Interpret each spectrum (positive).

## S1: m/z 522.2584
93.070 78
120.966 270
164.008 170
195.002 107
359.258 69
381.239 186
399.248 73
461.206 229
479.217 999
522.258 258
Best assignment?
Tentatively the lipid LPE 20:5 (C25H42NO7P, [M+Na]+). Retention 268 s.
Peaks:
  93.070 C7H9+
  164.008 C2H8NNaO4P+
  195.002 C3H9NaO6P+
  359.258 C23H35O3+
  381.239 C23H34NaO3+
  461.206 C23H35NaO6P+ (C2H7NO lost)
  479.217 C23H37NaO7P+ (C2H5N lost)
  522.258 C25H42NNaO7P+ precursor

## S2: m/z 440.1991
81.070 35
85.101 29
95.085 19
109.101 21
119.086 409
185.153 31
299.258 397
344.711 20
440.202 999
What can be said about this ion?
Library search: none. No formula scored well. Fragments with one fitting formula: 119.086 C9H11+, 109.101 C8H13+, 85.101 C6H13+, 81.070 C6H9+. Retention 268 s.

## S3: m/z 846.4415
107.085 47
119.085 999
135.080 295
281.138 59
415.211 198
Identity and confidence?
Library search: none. No formula scored well. Fragments with one fitting formula: 135.080 C9H11O+, 119.085 C9H11+. Retention 266 s.

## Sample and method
Source: Tunicata
Mass spectrometer: 6545 Q-TOF LC/MS
Preparation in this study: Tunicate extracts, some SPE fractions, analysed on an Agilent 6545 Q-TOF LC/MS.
Method: Agilent 6545 Q-TOF LC/MS
Material: tunicate
Data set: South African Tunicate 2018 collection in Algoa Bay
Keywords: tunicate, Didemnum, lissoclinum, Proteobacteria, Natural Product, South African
